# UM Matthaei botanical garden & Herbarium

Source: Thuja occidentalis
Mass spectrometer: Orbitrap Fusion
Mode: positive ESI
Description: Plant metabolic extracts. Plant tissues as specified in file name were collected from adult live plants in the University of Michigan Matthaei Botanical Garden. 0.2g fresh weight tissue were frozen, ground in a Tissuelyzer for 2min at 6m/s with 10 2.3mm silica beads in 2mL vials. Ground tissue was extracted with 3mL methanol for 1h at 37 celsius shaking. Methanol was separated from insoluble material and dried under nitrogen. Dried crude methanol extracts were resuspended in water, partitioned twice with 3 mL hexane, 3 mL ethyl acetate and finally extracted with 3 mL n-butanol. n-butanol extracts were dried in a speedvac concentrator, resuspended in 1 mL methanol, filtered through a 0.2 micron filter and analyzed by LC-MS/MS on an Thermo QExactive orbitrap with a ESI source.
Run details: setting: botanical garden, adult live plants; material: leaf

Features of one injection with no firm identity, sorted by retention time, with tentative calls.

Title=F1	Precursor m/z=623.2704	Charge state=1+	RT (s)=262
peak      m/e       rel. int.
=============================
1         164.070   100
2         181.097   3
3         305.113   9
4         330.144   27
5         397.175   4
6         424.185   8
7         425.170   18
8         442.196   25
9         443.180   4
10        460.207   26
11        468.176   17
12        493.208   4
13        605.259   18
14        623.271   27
Best ion formula, uncertain: C32H39N4O9+.

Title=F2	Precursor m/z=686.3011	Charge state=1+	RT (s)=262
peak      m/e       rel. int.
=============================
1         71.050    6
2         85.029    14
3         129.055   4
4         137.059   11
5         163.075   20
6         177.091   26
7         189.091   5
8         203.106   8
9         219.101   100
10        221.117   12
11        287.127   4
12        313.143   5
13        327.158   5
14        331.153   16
C32H48NO15+; most likely C32H44O15 as [M+NH4]+. No structure assigned.
Candidates for C32H44O15 [M+NH4]+, with the chance of each: COc1cc(C2c3cc(O)c(OC)cc3CC(CO)C2COC2OC(COC3OC(C)C(O)C(O)C3O)C(O)C(O)C2O)ccc1O, p=0.16; COc1cc(C2Oc3c(OC)cc(CCCO)cc3C2COC2OC(COC3OC(C)C(O)C(O)C3O)C(O)C(O)C2O)ccc1O, p=0.06; COc1cc(C2c3cc(O)c(OC)cc3CC(COC3OC(COC4OC(C)C(O)C(O)C4O)C(O)C(O)C3O)C2CO)ccc1O, p=0.04; other, p=0.74

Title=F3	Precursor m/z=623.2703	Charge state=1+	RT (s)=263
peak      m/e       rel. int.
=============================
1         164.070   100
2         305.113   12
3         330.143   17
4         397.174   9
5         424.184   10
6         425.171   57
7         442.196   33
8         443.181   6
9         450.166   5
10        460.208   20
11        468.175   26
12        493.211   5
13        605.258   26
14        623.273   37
Best ion formula, uncertain: C32H39N4O9+.

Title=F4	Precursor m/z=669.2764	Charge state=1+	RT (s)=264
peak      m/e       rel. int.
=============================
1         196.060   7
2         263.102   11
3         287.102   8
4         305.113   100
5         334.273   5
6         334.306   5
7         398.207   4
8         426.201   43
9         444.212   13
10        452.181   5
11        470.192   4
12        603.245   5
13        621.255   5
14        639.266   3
Composition C32H45O15+; not identified further. Another ion of the same compound would help confirm this. Much of the strong signal is not assigned to this ion.

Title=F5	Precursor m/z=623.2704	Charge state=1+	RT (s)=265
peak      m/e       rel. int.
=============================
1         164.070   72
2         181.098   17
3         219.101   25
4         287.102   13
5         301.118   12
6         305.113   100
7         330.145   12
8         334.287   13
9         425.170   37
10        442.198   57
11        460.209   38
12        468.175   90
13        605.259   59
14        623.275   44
C32H39N4O9+; most likely C32H38N4O9 as [M+H]+. No structure assigned.

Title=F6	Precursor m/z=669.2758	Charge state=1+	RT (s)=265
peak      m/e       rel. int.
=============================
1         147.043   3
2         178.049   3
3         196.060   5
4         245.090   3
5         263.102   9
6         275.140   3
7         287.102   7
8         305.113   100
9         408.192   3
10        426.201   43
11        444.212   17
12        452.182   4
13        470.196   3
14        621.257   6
Composition C32H45O15+; not identified further. Another ion of the same compound would help confirm this. Much of the strong signal is not assigned to this ion.

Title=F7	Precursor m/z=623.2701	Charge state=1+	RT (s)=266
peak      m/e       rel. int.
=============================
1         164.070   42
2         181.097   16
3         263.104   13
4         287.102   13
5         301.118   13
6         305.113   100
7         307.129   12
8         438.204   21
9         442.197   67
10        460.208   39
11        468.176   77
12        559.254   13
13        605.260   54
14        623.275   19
C32H39N4O9+; most likely C32H38N4O9 as [M+H]+. No structure assigned. A better scan would help confirm this.

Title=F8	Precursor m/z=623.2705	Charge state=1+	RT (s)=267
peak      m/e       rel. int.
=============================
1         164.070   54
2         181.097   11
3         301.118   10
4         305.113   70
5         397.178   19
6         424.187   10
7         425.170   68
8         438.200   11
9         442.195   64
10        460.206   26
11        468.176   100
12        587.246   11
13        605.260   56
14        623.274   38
Fragments: 468.176 C24H26N3O7+, 305.113 C15H17N2O5+. C32H39N4O9+; most likely C32H38N4O9 as [M+H]+. No structure assigned.

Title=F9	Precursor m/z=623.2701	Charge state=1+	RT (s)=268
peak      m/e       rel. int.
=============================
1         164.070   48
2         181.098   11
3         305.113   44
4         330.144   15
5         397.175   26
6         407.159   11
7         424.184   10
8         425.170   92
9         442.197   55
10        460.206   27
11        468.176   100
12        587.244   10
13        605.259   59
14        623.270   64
C32H39N4O9+; most likely C32H38N4O9 as [M+H]+. No structure assigned.

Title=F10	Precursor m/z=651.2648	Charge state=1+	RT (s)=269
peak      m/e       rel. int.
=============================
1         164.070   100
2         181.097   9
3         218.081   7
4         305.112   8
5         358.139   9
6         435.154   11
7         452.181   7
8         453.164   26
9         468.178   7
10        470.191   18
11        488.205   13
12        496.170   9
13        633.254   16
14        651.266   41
Fragments: 633.254 C33H37N4O9+, 496.170 C25H26N3O8+, 164.070 C9H10NO2+. C33H39N4O10+; most likely C33H38N4O10 as [M+H]+. No structure assigned.

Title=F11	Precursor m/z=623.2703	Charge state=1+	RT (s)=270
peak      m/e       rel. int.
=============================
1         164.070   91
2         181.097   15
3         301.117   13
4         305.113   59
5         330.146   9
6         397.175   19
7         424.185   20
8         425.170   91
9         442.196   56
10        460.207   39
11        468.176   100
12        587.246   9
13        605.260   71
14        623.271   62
C32H39N4O9+; most likely C32H38N4O9 as [M+H]+. No structure assigned.

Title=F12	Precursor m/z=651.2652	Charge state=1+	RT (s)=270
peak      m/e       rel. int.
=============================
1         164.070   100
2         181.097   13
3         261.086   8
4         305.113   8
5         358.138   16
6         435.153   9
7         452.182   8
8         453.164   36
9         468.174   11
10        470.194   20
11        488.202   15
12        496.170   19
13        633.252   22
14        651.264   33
Fragments: 496.170 C25H26N3O8+, 488.202 C24H30N3O8+, 358.138 C18H20N3O5+, 164.070 C9H10NO2+. C33H39N4O10+; most likely C33H38N4O10 as [M+H]+. No structure assigned.

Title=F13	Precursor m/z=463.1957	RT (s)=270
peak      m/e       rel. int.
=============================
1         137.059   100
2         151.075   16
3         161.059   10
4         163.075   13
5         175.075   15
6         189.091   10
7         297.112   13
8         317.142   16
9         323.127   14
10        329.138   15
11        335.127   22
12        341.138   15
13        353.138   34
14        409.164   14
Best ion formula, uncertain: C24H31O9+.

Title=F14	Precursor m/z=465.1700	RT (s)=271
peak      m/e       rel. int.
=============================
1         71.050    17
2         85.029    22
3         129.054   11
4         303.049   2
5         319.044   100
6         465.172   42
Formula candidates: C18H29N2O12+ 0.31. Small ions: 85.029 C4H5O2+, 71.050 C4H7O+.

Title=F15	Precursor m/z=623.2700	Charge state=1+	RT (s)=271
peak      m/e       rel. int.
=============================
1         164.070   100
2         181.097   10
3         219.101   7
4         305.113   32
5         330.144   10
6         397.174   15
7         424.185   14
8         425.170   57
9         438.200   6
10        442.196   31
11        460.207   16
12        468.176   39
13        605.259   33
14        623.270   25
C32H39N4O9+; most likely C32H38N4O9 as [M+H]+. No structure assigned.

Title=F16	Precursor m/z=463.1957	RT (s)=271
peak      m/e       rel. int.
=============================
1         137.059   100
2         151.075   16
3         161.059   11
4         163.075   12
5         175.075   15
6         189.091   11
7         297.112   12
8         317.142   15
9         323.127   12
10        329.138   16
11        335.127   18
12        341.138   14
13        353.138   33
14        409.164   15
Fragments: 353.138 C21H21O5+, 335.127 C21H19O4+, 329.138 C19H21O5+, 137.059 C8H9O2+. Best ion formula, uncertain: C24H31O9+.

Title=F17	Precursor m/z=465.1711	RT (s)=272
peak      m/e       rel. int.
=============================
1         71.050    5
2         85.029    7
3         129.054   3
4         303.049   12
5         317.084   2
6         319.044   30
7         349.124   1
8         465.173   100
C21H30NaO10+; most likely C21H30O10 as [M+Na]+. No structure assigned. A better scan would help confirm this.

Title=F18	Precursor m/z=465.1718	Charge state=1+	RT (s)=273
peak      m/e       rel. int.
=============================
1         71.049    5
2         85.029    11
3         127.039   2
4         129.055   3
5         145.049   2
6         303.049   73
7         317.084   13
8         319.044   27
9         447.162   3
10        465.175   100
C21H30NaO10+; most likely C21H30O10 as [M+Na]+. No structure assigned. A better scan would help confirm this.

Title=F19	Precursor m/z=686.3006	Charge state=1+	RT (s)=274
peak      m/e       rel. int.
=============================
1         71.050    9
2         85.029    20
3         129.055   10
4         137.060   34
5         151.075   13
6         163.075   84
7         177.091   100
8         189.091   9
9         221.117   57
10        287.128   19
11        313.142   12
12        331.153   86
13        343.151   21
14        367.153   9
[M+NH4]+ of C32H44O15; a weak lead is COc1cc(C2Oc3c(OC)cc(CCCOC4OC(CO)C(O)C(O)C4O)cc3C2COC2OC(C)C(O)C(O)C2O)ccc1O or something close to it.
Candidates for C32H44O15 [M+NH4]+, with the chance of each: COc1cc(C2Oc3c(OC)cc(CCCO)cc3C2COC2OC(COC3OC(C)C(O)C(O)C3O)C(O)C(O)C2O)ccc1O, p=0.18; COc1cc(C2Oc3c(OC)cc(CCCOC4OC(CO)C(O)C(O)C4O)cc3C2COC2OC(C)C(O)C(O)C2O)ccc1O, p=0.14; COc1cc(C2Oc3c(OC)cc(CCCO)cc3C2COC2OC(CO)C(O)C(O)C2O)ccc1OC1OC(C)C(O)C(O)C1O (in silico), p=0.06; other, p=0.62

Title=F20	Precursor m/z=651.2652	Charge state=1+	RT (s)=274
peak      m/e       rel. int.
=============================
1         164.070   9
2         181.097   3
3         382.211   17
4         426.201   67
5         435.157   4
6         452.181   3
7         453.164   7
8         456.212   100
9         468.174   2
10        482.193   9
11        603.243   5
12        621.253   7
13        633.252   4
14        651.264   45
Best ion formula, uncertain: C33H39N4O10+. A better scan would help confirm this.

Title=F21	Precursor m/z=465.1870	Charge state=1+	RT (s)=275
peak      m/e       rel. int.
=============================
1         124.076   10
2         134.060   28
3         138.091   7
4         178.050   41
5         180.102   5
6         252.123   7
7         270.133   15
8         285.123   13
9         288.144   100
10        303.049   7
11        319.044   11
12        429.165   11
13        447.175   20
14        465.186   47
C22H29N2O9+; most likely C22H28N2O9 as [M+H]+. No structure assigned. A better scan would help confirm this.

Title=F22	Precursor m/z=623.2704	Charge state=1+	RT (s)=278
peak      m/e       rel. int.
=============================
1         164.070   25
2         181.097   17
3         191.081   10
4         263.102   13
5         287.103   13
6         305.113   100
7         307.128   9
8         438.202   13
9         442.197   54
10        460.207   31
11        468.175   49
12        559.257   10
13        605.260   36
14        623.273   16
Assigned ions: 605.260 C32H37N4O8+, 468.175 C24H26N3O7+, 442.197 C23H28N3O6+, 305.113 C15H17N2O5+. C32H39N4O9+; most likely C32H38N4O9 as [M+H]+. No structure assigned.

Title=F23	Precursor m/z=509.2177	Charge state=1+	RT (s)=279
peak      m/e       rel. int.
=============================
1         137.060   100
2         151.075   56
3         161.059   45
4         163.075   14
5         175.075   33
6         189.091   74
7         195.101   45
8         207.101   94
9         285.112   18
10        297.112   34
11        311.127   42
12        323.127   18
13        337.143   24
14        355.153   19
Fragments: 207.101 C12H15O3+, 189.091 C12H13O2+, 151.075 C9H11O2+, 137.060 C8H9O2+. C29H33O8+; most likely C29H32O8 as [M+H]+. No structure assigned.

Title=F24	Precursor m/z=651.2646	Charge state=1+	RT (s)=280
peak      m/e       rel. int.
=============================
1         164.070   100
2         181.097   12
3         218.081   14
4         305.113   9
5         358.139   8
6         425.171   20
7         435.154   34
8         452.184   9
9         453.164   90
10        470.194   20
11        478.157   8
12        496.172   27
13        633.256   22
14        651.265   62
Best ion formula, uncertain: C30H44NaO14+. Another ion of the same compound would help confirm this.

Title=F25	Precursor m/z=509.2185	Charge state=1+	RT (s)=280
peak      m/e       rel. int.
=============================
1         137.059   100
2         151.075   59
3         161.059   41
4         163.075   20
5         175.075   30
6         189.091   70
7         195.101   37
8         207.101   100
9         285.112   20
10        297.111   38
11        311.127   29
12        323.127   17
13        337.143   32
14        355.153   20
C29H33O8+; most likely C29H32O8 as [M+H]+. No structure assigned.

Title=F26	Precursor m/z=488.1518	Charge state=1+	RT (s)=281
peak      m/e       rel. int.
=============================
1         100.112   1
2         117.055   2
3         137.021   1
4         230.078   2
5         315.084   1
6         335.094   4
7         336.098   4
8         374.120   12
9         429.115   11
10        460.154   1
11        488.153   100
Best ion formula, uncertain: C22H27NNaO10+. Another ion of the same compound would help confirm this.

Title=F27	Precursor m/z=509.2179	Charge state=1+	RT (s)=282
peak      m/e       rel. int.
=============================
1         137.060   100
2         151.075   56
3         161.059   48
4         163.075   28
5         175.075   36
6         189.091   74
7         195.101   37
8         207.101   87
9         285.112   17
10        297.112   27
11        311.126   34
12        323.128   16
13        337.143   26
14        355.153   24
Peaks explained: 207.101 C12H15O3+, 189.091 C12H13O2+, 151.075 C9H11O2+, 137.060 C8H9O2+. C29H33O8+; most likely C29H32O8 as [M+H]+. No structure assigned.

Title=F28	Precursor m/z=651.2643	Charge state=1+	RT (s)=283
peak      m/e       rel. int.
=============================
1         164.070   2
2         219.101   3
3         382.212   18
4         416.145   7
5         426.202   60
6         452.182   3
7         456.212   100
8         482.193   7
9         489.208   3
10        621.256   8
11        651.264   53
Best ion formula, uncertain: C33H39N4O10+. A better scan would help confirm this.

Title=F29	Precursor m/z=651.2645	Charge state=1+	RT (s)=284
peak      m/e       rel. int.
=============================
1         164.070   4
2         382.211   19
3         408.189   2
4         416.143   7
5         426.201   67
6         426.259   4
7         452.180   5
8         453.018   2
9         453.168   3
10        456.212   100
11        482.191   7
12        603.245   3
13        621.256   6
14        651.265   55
Best ion formula, uncertain: C33H39N4O10+. A better scan would help confirm this.
